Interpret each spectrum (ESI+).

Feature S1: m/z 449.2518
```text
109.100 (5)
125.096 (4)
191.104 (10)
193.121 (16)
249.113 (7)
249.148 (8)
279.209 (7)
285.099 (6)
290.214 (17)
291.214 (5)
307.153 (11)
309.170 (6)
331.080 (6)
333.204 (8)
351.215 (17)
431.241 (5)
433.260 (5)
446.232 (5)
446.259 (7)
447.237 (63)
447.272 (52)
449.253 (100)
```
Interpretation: Best ion formula, uncertain: C25H37O7+. This ion alone may not settle the call. Eluted at 5.0 min.

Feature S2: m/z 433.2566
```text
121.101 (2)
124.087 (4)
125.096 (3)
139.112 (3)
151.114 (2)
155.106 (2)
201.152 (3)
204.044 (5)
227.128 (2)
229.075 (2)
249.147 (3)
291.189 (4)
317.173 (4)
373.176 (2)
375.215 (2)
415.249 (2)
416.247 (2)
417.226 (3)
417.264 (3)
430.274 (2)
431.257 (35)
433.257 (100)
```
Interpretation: Fragments with one fitting formula: 151.114 C10H15O+. No formula scored well. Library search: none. Eluted at 5.0 min.

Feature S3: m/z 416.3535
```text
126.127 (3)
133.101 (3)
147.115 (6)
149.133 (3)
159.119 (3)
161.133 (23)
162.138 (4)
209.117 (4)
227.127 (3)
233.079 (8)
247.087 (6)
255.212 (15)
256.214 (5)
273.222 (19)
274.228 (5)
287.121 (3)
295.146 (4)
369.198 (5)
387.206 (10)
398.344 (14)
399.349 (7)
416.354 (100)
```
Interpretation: [M+H]+ of C27H45NO2; best candidate, uncertain: Tomatidine, CC1CCC2(NC1)OC1CC3C4CCC5CC(O)CCC5(C)C4CCC3(C)C1C2C. Confidence 0.56. Eluted at 5.0 min.
Ranked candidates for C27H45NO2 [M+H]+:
Tomatidine, CC1CCC2(NC1)OC1CC3C4CCC5CC(O)CCC5(C)C4CCC3(C)C1C2C 56%
Teinemine, CC1CCC(C(C)C2C(O)CC3C4CC=C5CC(O)CCC5(C)C4CCC32C)NC1 10%
something else 34%
Fragment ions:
m/z 416.354 precursor
m/z 398.344 C27H44NO+
m/z 273.222 C19H29O+
m/z 255.212 C19H27+
m/z 161.133 C12H17+
m/z 149.133 C11H17+
m/z 147.115 C11H15+
m/z 133.101 C10H13+
m/z 126.127 C8H16N+

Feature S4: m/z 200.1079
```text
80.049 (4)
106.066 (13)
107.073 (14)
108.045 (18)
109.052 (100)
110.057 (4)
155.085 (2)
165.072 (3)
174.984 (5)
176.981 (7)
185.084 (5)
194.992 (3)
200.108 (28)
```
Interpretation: Tentatively 3-(4-methylanilino)phenol, Cc1ccc(Nc2cccc(O)c2)cc1 or a related isomer (C13H13NO, [M+H]+). Confidence 0.51. Eluted at 5.0 min.
Fragment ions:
m/z 200.108 precursor
m/z 108.045 C6H6NO+
m/z 106.066 C7H8N+

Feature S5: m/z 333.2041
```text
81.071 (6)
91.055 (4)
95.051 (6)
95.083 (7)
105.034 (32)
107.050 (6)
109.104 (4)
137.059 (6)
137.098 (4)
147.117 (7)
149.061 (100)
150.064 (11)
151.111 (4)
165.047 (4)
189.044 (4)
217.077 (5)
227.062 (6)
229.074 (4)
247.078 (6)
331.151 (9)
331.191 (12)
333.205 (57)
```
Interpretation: Best ion formula, uncertain: C20H29O4+. A better scan would help confirm this. Confidence 0.80. Eluted at 5.0 min.
Fragment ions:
m/z 333.205 precursor
m/z 151.111 C10H15O+
m/z 149.061 C9H9O2+
m/z 147.117 C11H15+
m/z 137.059 C8H9O2+
m/z 107.050 C7H7O+
m/z 105.034 C7H5O+
m/z 95.051 C6H7O+
m/z 91.055 C7H7+
m/z 81.071 C6H9+

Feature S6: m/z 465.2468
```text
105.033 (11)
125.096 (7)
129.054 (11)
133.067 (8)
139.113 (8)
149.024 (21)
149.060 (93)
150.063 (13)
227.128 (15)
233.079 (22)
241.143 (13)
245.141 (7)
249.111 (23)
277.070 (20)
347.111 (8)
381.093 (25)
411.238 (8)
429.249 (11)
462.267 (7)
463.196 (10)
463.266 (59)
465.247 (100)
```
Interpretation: Best ion formula, uncertain: C23H38NaO8+. Confidence 0.68. Eluted at 5.1 min.
Ranked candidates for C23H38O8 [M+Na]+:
CCCCOCCOCCOCCOCCOCCOCCOC(=O)c1ccccc1 48%
something else 52%
Fragment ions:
m/z 465.247 precursor
m/z 277.070 C12H14NaO6+
m/z 245.141 C12H21O5+
m/z 149.060 C9H9O2+
m/z 149.024 C8H5O3+
m/z 139.113 C9H15O+
m/z 125.096 C8H13O+

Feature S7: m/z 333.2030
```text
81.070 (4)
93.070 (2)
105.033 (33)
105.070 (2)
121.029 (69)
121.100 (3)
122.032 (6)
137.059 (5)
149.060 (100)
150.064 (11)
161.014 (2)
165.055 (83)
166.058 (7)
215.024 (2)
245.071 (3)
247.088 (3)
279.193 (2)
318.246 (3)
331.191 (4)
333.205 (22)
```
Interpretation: Best ion formula, uncertain: C20H29O4+. A better scan would help confirm this. Confidence 0.77. Eluted at 5.1 min.
Fragment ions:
m/z 333.205 precursor
m/z 165.055 C9H9O3+
m/z 149.060 C9H9O2+
m/z 137.059 C8H9O2+
m/z 121.029 C7H5O2+
m/z 105.033 C7H5O+

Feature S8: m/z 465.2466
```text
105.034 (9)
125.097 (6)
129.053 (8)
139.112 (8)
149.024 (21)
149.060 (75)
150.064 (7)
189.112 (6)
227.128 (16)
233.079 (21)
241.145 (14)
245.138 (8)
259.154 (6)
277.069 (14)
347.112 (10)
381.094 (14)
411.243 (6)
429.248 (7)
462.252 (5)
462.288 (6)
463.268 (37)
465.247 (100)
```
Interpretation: Best ion formula, uncertain: C23H38NaO8+. Confidence 0.68. Eluted at 5.1 min.
Ranked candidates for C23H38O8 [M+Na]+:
CCCCOCCOCCOCCOCCOCCOCCOC(=O)c1ccccc1 48%
something else 52%
Fragment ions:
m/z 465.247 precursor
m/z 411.243 C22H35O7+
m/z 277.069 C12H14NaO6+
m/z 241.145 C13H21O4+
m/z 189.112 C9H17O4+
m/z 149.060 C9H9O2+
m/z 149.024 C8H5O3+
m/z 139.112 C9H15O+
m/z 129.053 C4H10NaO3+
m/z 125.097 C8H13O+
m/z 105.034 C7H5O+

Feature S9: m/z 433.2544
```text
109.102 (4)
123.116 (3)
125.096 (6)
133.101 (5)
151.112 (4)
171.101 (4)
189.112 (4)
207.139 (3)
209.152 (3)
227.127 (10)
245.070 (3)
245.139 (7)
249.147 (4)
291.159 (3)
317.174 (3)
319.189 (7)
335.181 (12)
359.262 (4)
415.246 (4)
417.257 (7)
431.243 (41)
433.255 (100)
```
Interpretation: Tentative formulas, best first: C20H37N2O8+ 0.71. Top candidate: [M+H]+ of C20H36N2O8. Assuming C20H37N2O8+: fragment formulas: 415.246 C20H35N2O7+, 335.181 C14H27N2O7+, 249.147 C10H21N2O5+, 245.139 C12H21O5+, 227.127 C12H19O4+, 207.139 C13H19O2+, 189.112 C9H17O4+, 171.101 C9H15O3+, 151.112 C10H15O+, 133.101 C10H13+, 125.096 C8H13O+, 123.116 C9H15+, 109.102 C8H13+. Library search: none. Eluted at 5.2 min.

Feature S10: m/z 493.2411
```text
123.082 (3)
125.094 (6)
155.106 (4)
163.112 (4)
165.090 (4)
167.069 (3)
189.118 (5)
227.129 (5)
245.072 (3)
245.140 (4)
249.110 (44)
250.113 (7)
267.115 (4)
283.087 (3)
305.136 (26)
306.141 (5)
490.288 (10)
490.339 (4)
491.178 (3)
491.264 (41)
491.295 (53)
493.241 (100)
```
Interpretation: Best ion formula, uncertain: C24H38NaO9+. A better scan would help confirm this. Eluted at 5.2 min.

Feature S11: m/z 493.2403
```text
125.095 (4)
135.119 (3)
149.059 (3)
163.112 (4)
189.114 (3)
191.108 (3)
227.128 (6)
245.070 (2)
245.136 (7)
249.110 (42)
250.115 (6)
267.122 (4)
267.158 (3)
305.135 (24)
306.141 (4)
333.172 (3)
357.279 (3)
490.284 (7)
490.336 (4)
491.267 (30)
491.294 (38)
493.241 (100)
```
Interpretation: Best ion formula, uncertain: C24H38NaO9+. A better scan would help confirm this. Eluted at 5.2 min.

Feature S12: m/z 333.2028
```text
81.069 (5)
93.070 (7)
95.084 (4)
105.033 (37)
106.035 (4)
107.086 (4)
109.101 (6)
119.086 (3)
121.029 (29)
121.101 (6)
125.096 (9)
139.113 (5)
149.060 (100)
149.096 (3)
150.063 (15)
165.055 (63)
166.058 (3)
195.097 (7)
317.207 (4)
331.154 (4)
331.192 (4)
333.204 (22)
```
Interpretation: Best ion formula, uncertain: C20H29O4+. A better scan would help confirm this. Confidence 0.67. Eluted at 5.2 min.
Fragment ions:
m/z 333.204 precursor
m/z 165.055 C9H9O3+
m/z 149.060 C9H9O2+
m/z 139.113 C9H15O+
m/z 125.096 C8H13O+
m/z 121.101 C9H13+
m/z 121.029 C7H5O2+
m/z 109.101 C8H13+
m/z 105.033 C7H5O+
m/z 93.070 C7H9+
m/z 81.069 C6H9+

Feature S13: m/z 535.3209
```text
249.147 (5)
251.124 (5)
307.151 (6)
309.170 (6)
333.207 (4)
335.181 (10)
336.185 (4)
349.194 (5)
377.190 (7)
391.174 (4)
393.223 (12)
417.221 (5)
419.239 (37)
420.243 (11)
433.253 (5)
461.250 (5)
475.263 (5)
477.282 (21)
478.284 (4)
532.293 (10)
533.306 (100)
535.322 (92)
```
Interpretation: Tentative formulas, best first: C29H47N2O5S+ 0.10. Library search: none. Eluted at 5.2 min.

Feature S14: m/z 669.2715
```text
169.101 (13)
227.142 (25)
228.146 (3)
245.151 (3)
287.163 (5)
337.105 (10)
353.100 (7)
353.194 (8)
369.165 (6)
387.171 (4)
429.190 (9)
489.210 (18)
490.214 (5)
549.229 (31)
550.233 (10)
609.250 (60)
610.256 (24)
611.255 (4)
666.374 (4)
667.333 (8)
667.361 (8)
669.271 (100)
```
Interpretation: Best ion formula, uncertain: C30H46NaO15+. Confidence 0.69. Eluted at 5.3 min.
Fragment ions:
m/z 669.271 precursor
m/z 609.250 C28H42NaO13+
m/z 489.210 C24H34NaO9+
m/z 429.190 C22H30NaO7+
m/z 369.165 C20H26NaO5+
m/z 245.151 C14H22NaO2+

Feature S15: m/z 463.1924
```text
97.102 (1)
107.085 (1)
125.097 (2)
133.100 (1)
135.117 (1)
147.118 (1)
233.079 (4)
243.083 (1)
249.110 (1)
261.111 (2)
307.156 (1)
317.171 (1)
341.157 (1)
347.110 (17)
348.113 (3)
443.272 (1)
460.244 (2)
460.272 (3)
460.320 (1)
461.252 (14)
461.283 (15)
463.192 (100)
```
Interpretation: Ion formula C22H32NaO9+; adduct and structure open. A better scan would help confirm this. Eluted at 5.3 min.

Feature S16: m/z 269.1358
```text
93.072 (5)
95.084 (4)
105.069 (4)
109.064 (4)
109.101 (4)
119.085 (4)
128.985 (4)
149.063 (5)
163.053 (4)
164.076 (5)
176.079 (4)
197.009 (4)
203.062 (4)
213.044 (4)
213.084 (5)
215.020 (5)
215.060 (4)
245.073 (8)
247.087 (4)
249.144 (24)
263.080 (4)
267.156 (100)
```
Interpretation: Best ion formula, uncertain: C14H21O5+. A better scan would help confirm this. Some main peaks are unassigned, so the spectrum may be mixed. Eluted at 5.3 min.

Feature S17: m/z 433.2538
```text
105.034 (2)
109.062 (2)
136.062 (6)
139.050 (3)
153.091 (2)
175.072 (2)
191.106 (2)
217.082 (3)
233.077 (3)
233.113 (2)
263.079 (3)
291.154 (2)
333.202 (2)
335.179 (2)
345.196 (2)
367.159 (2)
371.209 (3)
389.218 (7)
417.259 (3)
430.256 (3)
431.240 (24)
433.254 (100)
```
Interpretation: Tentative formulas, best first: C20H37N2O8+ 0.37. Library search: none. Eluted at 5.4 min.

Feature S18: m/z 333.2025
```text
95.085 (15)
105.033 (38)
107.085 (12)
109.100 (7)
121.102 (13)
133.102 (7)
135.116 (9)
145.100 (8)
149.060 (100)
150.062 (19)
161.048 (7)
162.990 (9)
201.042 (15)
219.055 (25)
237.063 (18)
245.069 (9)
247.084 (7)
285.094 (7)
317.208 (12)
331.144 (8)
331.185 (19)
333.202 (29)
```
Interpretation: Best ion formula, uncertain: C20H29O4+. A better scan would help confirm this. Confidence 0.86. Eluted at 5.4 min.
Fragment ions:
m/z 149.060 C9H9O2+
m/z 145.100 C11H13+
m/z 135.116 C10H15+
m/z 133.102 C10H13+
m/z 121.102 C9H13+
m/z 109.100 C8H13+
m/z 107.085 C8H11+
m/z 105.033 C7H5O+
m/z 95.085 C7H11+

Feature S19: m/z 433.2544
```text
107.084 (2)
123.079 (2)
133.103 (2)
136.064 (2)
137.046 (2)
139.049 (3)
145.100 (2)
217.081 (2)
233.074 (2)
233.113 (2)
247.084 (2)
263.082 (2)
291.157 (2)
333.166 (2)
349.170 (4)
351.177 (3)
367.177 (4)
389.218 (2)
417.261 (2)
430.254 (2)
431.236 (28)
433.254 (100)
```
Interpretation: Tentative formulas, best first: C20H37N2O8+ 0.11. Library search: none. Eluted at 5.4 min.

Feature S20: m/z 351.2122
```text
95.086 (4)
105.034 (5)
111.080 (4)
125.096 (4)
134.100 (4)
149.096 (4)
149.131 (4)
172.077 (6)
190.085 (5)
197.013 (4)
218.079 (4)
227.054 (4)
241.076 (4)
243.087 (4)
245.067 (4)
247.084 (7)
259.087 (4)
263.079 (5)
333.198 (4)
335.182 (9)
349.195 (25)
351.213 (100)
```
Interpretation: Tentative formulas, best first: C15H31N2O7+ 0.27. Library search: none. Eluted at 5.4 min.

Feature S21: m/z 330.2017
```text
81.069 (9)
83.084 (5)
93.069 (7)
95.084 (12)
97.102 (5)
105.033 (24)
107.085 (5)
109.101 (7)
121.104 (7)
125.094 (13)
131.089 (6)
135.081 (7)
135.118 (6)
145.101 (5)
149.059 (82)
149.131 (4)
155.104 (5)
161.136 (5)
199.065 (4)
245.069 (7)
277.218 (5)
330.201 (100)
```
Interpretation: Fragments with one fitting formula: 135.118 C10H15+, 97.102 C7H13+, 83.084 C6H11+. No formula scored well. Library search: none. Eluted at 5.6 min.

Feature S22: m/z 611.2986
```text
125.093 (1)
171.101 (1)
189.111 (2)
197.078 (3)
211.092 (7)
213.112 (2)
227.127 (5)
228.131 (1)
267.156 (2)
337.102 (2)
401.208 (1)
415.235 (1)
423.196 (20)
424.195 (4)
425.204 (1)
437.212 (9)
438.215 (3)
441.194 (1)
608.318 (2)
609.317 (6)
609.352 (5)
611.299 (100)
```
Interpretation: Best ion formula, uncertain: C29H48NaO12+. Eluted at 5.6 min.
Fragment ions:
m/z 611.299 precursor
m/z 437.212 C21H34NaO8+
m/z 423.196 C20H32NaO8+
m/z 267.156 C13H24NaO4+
m/z 211.092 C9H16NaO4+
m/z 197.078 C8H14NaO4+
m/z 189.111 C9H17O4+
m/z 125.093 C6H14NaO+

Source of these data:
Source: Homo sapiens
MS platform: impact
Preparation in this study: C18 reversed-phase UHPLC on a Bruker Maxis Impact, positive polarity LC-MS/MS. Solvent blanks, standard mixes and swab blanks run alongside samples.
This injection: material: Stool; method: C18 RP-UHPLC, positive mode, Bruker Maxis Impact
Title: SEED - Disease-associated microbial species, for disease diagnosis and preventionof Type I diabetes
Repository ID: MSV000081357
